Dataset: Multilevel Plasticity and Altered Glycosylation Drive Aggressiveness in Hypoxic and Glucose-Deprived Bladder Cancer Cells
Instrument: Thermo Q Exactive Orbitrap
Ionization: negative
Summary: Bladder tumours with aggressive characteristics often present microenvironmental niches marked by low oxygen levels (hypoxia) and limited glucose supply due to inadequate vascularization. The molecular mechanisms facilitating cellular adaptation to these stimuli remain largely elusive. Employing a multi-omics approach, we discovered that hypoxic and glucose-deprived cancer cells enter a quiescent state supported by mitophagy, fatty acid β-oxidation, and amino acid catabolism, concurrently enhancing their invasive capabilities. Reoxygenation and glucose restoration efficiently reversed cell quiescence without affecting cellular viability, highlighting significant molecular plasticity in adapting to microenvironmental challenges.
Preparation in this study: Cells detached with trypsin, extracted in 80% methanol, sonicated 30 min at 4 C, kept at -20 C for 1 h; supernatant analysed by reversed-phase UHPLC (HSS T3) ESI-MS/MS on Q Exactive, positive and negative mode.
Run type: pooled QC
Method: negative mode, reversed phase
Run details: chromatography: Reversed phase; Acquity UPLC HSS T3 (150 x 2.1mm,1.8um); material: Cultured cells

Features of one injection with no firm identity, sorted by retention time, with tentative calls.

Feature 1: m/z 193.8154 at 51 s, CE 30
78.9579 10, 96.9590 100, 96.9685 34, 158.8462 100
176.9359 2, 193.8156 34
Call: Reads as inorganic or metal-containing ion. Confidence 0.80.

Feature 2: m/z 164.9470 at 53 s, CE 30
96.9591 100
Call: Reads as inorganic or metal-containing ion. This scan alone may not settle the call. Confidence 0.78. The spectrum may be mixed.

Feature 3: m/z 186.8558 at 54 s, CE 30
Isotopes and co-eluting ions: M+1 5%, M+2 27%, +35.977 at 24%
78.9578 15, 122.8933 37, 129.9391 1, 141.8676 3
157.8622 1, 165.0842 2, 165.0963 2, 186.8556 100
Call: Reads as inorganic or metal-containing ion. Confidence 0.80.
